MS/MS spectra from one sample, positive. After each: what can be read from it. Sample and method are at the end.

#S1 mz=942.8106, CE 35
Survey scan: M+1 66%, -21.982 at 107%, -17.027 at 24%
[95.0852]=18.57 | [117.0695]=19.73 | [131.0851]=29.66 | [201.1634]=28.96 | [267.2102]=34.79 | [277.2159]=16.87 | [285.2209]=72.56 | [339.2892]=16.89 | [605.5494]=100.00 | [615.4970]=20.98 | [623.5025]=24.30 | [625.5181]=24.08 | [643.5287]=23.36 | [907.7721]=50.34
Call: Tentative composition C59H108NO7+. Retention time: 673 s.
Annotated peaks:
95.0852 = C7H11+
117.0695 = C9H9+
131.0851 = C10H11+
201.1634 = C15H21+
267.2102 = C20H27+
277.2159 = C18H29O2+
285.2209 = C20H29O+
339.2892 = C21H39O3+
605.5494 = C39H73O4+
615.4970 = C39H67O5+
625.5181 = C41H69O4+
643.5287 = C41H71O5+
907.7721 = C59H103O6+ loss of H2O + NH3

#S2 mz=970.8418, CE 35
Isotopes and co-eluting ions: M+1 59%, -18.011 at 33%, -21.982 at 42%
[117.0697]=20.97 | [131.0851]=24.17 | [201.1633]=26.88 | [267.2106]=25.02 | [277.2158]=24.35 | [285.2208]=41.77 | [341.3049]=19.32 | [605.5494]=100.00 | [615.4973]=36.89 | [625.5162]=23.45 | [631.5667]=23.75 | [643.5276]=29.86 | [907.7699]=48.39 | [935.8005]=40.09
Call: Tentative composition C61H112NO7+. Another ion of the same compound would help confirm this. Retention time: 673 s.
Annotated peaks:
117.0697 = C9H9+
131.0851 = C10H11+
201.1633 = C15H21+
267.2106 = C20H27+
277.2158 = C18H29O2+
285.2208 = C20H29O+
341.3049 = C21H41O3+
605.5494 = C39H73O4+
615.4973 = C39H67O5+
625.5162 = C41H69O4+
643.5276 = C41H71O5+
907.7699 = C59H103O6+ loss of C2H9NO
935.8005 = C61H107O6+ loss of H2O + NH3

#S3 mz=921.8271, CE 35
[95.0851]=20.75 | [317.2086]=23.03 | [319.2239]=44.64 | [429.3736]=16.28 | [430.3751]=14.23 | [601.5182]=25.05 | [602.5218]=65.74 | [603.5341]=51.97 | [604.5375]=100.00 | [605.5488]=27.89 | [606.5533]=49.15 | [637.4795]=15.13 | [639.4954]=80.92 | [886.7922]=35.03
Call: Composition C57H110NO7+; not identified further. What was isolated is the M+1 isotope of that ion. The spectrum may be mixed. Retention time: 673 s.

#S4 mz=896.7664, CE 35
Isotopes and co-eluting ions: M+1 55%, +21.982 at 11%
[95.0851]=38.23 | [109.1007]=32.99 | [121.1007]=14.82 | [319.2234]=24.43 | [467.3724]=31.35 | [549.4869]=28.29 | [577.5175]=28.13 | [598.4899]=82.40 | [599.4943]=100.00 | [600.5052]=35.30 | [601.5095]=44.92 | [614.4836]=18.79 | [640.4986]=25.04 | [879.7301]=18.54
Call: Tentative composition C57H102NO6+. Retention time: 673 s.

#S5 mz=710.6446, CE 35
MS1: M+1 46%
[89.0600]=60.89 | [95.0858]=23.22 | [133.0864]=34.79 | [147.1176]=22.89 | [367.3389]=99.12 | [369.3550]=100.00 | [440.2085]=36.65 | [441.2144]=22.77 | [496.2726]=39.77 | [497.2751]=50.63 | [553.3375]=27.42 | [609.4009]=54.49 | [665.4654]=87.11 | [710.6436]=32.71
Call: Low-mass fragments fit 95.0858 C7H11+, 89.0600 C4H9O2+. Possible markers: 89.0600 (polyethylene glycol unit). Retention time: 674 s.

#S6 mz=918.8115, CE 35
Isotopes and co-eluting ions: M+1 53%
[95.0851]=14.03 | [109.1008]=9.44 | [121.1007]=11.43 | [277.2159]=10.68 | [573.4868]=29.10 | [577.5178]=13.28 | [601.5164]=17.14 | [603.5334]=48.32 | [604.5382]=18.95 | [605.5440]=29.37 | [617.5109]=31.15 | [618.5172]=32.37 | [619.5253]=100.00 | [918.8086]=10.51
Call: Tentative composition C57H108NO7+. Retention time: 674 s.
Annotated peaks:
95.0851 = C7H11+
109.1008 = C8H13+
121.1007 = C9H13+
277.2159 = C18H29O2+
573.4868 = C37H65O4+
577.5178 = C37H69O4+
601.5164 = C39H69O4+
603.5334 = C39H71O4+
617.5109 = C39H69O5+
619.5253 = C39H71O5+
918.8086 = C57H108NO7+ (precursor)

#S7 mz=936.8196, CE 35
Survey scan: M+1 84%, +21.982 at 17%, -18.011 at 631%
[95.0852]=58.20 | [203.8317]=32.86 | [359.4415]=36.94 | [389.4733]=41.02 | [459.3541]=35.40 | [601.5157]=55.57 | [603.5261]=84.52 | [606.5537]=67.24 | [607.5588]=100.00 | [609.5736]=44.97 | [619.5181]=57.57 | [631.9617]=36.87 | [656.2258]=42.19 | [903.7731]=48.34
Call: Tentative composition C57H110NO8+. A better scan would help confirm this. Retention time: 675 s.

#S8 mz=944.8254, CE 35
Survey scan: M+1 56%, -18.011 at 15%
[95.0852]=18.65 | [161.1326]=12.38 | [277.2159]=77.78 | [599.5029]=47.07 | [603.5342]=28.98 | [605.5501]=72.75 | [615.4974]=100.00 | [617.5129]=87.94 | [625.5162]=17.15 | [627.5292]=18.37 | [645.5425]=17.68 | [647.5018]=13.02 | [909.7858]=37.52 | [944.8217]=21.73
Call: Tentative composition C59H110NO7+. Retention time: 675 s.
Annotated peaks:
95.0852 = C7H11+
161.1326 = C12H17+
277.2159 = C18H29O2+
599.5029 = C39H67O4+
603.5342 = C39H71O4+
605.5501 = C39H73O4+
615.4974 = C39H67O5+
617.5129 = C39H69O5+
645.5425 = C41H73O5+
909.7858 = C59H105O6+ loss of H2O + NH3
944.8217 = C59H110NO7+ (precursor)

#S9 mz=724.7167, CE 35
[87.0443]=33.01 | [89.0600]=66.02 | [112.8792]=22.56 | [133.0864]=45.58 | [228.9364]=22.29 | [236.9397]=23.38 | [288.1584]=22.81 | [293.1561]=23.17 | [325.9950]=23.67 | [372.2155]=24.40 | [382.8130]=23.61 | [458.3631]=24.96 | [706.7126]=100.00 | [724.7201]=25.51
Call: Tentative composition C46H94NO4+. A better scan would help confirm this. Retention time: 676 s.

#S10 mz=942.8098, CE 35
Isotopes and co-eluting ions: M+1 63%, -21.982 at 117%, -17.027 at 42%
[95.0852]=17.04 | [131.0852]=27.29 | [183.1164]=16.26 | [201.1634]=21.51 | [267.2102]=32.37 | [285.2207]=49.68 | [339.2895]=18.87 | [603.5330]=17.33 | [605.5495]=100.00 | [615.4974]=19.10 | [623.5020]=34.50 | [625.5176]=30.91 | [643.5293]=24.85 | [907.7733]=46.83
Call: Tentative composition C59H108NO7+. Retention time: 676 s.
Annotated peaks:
95.0852 = C7H11+
131.0852 = C10H11+
183.1164 = C14H15+
201.1634 = C15H21+
267.2102 = C20H27+
285.2207 = C20H29O+
339.2895 = C21H39O3+
603.5330 = C39H71O4+
605.5495 = C39H73O4+
615.4974 = C39H67O5+
625.5176 = C41H69O4+
643.5293 = C41H71O5+
907.7733 = C59H103O6+ loss of H2O + NH3

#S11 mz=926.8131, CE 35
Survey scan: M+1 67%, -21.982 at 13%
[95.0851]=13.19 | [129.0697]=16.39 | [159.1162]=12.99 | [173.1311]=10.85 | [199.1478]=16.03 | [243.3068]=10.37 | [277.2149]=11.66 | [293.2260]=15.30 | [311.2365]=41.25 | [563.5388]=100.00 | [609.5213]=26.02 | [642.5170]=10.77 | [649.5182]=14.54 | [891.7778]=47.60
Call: Tentative composition C59H108NO6+. Retention time: 676 s.
Annotated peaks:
95.0851 = C7H11+
129.0697 = C10H9+
159.1162 = C12H15+
173.1311 = C13H17+
199.1478 = C15H19+
277.2149 = C18H29O2+
293.2260 = C22H29+
311.2365 = C22H31O+
563.5388 = C37H71O3+
609.5213 = C41H69O3+
891.7778 = C59H103O5+ loss of H2O + NH3

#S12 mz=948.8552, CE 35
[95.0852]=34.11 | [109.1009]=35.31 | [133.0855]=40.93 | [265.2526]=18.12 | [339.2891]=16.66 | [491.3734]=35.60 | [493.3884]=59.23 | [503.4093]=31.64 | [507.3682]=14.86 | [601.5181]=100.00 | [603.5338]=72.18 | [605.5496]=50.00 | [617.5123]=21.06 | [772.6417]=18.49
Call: Tentative composition C59H114NO7+. The spectrum may be mixed. Retention time: 676 s.
Annotated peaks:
95.0852 = C7H11+
109.1009 = C8H13+
265.2526 = C18H33O+
339.2891 = C21H39O3+
491.3734 = C30H51O5+
493.3884 = C30H53O5+
503.4093 = C32H55O4+
507.3682 = C30H51O6+
603.5338 = C39H71O4+
605.5496 = C39H73O4+

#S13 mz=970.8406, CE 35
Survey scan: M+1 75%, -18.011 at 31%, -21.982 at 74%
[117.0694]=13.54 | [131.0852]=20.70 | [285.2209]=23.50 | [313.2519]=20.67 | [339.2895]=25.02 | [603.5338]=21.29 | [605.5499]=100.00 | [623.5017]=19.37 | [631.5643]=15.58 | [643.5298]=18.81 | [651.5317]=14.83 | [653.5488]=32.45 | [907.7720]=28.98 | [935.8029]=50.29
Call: Precursor loses H2O + NH3 to 935.8029. Low-mass fragments fit 131.0852 C10H11+, 117.0694 C9H9+. Retention time: 676 s.

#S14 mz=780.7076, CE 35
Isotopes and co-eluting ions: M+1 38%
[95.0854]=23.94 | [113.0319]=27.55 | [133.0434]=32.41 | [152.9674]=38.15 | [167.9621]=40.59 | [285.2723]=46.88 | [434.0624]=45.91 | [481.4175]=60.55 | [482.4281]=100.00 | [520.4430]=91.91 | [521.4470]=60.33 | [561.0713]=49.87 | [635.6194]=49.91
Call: Tentative composition C48H94NO6+. Much of the strong signal is not assigned to this ion. Retention time: 677 s.

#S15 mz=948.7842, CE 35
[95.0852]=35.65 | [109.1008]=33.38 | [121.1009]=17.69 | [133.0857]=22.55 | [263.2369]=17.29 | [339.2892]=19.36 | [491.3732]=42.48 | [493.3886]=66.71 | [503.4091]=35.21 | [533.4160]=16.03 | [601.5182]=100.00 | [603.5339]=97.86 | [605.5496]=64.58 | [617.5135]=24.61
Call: Low-mass fragments fit 121.1009 C9H13+, 109.1008 C8H13+, 95.0852 C7H11+. The spectrum may be mixed. Retention time: 677 s.

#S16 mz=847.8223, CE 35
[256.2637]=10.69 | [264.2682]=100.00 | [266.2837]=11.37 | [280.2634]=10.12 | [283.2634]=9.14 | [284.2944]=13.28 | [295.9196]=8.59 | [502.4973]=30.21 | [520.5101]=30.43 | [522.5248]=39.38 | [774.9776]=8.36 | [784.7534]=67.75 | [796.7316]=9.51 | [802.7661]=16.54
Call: Tentative composition C54H107N2O4+. The spectrum may be mixed. Retention time: 677 s.
Annotated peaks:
256.2637 = C16H34NO+
264.2682 = C18H34N+
266.2837 = C18H36N+
280.2634 = C18H34NO+
283.2634 = C18H35O2+
284.2944 = C18H38NO+
502.4973 = C34H64NO+
522.5248 = C34H68NO2+
784.7534 = C52H98NO3+ loss of C2H9NO
Structure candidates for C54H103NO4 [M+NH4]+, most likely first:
CCCCCCCCC=CCCCCCCCCCC(=O)OCC(NC(=O)CCCCCCCCCCCCCCC)C(O)C=CCCCCCCCCCCCCC (in silico): 0.18
other: 0.82

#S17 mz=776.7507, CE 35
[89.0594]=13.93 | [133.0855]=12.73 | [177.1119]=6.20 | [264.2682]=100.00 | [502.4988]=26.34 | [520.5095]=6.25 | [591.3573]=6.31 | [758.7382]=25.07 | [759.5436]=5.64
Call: [M+H]+ of C50H97NO4; a weak lead is CCCCCCCCCCCCCC=CC(O)C(COC(=O)CCCCCCCCCCCCCCC)NC(=O)CCCCCCCCCCCCCCC or something close to it. Class: Fatty Acyls. The spectrum may be mixed. Retention time: 677 s.
Annotated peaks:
264.2682 = C18H34N+
758.7382 = C50H96NO3+ loss of H2O
Structure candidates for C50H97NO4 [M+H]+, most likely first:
CCCCCCCCCCCCCC=CC(O)C(COC(=O)CCCCCCCCCCCCCCC)NC(=O)CCCCCCCCCCCCCCC: 0.53
CCCCCCCCCCCCCC=CC(O)C(CO)N(C(=O)CCCCCCCCCCCCCCC)C(=O)CCCCCCCCCCCCCCC: 0.04
other: 0.43

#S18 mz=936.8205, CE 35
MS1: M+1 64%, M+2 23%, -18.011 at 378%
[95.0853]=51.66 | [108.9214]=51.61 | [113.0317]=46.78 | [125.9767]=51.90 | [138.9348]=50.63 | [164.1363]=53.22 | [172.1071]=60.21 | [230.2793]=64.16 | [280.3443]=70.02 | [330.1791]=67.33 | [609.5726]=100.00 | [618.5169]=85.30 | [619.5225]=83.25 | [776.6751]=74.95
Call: Tentative composition C57H110NO8+. A better scan would help confirm this. Much of the strong signal is not assigned to this ion. Retention time: 678 s.

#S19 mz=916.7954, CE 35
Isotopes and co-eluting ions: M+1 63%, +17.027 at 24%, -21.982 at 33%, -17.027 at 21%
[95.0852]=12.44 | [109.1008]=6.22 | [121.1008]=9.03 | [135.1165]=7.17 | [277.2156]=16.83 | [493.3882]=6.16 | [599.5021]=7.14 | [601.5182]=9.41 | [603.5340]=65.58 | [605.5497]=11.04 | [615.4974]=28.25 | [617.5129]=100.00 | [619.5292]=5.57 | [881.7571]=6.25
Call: Tentative composition C57H106NO7+. Retention time: 678 s.
Annotated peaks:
95.0852 = C7H11+
109.1008 = C8H13+
121.1008 = C9H13+
135.1165 = C10H15+
277.2156 = C18H29O2+
493.3882 = C30H53O5+
599.5021 = C39H67O4+
601.5182 = C39H69O4+
603.5340 = C39H71O4+
605.5497 = C39H73O4+
615.4974 = C39H67O5+
617.5129 = C39H69O5+
619.5292 = C39H71O5+
881.7571 = C57H101O6+ loss of H2O + NH3

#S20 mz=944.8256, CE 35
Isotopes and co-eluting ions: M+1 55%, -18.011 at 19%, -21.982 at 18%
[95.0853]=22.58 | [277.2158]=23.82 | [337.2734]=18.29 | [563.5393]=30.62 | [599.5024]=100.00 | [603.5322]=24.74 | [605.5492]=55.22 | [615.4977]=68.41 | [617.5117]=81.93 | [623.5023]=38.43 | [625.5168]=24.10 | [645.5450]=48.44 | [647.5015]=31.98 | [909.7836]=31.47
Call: Tentative composition C59H110NO7+. Retention time: 678 s.
Annotated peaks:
95.0853 = C7H11+
277.2158 = C18H29O2+
337.2734 = C21H37O3+
563.5393 = C37H71O3+
599.5024 = C39H67O4+
603.5322 = C39H71O4+
605.5492 = C39H73O4+
615.4977 = C39H67O5+
617.5117 = C39H69O5+
645.5450 = C41H73O5+

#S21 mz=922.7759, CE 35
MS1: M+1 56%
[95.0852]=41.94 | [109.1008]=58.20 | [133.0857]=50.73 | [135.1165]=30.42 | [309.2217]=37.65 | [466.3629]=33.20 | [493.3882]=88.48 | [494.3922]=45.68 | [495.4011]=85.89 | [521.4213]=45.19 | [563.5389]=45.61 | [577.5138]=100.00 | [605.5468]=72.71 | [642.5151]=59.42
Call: Tentative composition C59H102NO6+. What was isolated is the M+2 isotope of that ion. Retention time: 678 s.

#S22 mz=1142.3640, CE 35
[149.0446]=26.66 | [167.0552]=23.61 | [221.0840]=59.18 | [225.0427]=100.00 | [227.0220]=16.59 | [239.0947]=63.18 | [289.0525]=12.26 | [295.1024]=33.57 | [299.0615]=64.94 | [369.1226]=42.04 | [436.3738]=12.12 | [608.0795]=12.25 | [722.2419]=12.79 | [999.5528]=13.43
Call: Reads as siloxane background ion. Retention time: 679 s.

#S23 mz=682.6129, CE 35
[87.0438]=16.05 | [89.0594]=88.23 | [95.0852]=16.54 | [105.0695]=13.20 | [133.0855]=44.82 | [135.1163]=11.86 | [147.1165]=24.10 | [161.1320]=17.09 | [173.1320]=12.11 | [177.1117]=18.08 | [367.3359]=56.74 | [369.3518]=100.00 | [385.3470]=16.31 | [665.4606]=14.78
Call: Probably CE 18:2;O, C45H76O3, as [M+NH4]+. The spectrum may be mixed. Retention time: 679 s.
Annotated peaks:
87.0438 = C4H7O2+
95.0852 = C7H11+
105.0695 = C8H9+
135.1163 = C10H15+
147.1165 = C11H15+
161.1320 = C12H17+
173.1320 = C13H17+
367.3359 = C27H43+
369.3518 = C27H45+

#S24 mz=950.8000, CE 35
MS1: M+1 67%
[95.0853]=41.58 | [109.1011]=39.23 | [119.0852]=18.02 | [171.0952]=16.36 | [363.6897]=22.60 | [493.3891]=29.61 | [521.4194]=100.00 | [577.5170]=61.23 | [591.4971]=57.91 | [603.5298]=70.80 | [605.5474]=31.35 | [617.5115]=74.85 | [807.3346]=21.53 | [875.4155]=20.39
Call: Tentative composition C57H108NO9+. A better scan would help confirm this. Retention time: 679 s.
Annotated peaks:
95.0853 = C7H11+
109.1011 = C8H13+
119.0852 = C9H11+
493.3891 = C30H53O5+
577.5170 = C37H69O4+
591.4971 = C37H67O5+
605.5474 = C39H73O4+
617.5115 = C39H69O5+

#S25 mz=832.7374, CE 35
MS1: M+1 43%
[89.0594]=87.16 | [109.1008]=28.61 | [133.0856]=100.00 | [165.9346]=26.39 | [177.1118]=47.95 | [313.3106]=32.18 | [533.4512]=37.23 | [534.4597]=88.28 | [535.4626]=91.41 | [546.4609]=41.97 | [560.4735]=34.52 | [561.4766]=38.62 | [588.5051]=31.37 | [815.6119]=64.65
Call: Composition C52H98NO6+; not identified further. Retention time: 679 s.

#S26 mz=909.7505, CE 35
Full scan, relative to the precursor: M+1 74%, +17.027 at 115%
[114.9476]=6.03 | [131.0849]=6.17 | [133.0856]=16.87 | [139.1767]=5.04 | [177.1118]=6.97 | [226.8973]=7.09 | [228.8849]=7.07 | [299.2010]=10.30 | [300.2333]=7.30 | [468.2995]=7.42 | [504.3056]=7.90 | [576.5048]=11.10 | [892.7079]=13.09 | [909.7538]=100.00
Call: Composition C56H102NaO7+; not identified further. Another ion of the same compound would help confirm this. Retention time: 679 s.

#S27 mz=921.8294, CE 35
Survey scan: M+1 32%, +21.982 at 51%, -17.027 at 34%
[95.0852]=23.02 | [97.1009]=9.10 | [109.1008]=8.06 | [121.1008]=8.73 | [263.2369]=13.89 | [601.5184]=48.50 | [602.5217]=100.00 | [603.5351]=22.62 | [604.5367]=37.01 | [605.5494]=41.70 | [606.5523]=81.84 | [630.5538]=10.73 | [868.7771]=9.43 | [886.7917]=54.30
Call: Composition C57H110NO7+; not identified further. What was isolated is the M+1 isotope of that ion. Retention time: 679 s.

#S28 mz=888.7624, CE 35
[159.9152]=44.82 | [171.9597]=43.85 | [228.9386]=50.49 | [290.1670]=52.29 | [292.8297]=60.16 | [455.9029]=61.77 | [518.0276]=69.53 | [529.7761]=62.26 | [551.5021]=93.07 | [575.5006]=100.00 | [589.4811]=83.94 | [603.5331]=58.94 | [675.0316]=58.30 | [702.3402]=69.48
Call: Composition C55H102NO7+; not identified further. A better scan would help confirm this. Much of the strong signal is not assigned to this ion. Retention time: 680 s.

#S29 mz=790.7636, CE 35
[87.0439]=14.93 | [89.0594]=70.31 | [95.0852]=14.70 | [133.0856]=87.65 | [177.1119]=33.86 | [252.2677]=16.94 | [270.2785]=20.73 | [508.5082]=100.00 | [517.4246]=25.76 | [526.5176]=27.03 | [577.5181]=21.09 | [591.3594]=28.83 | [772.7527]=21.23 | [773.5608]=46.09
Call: Low-mass fragments fit 95.0852 C7H11+, 89.0594 C4H9O2+, 87.0439 C4H7O2+. Possible markers: 89.0594 (polyethylene glycol unit). The spectrum may be mixed. Retention time: 680 s.

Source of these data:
Organism: Homo sapiens
Mass spectrometer: Obitrap ID-X Tribrid
Method: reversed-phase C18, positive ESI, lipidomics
Time: 2-10 days (fresh, pre-placement)
Material: tibial bone
Clinical group: deceased body donor
Decomposition stage: Fresh
Dataset: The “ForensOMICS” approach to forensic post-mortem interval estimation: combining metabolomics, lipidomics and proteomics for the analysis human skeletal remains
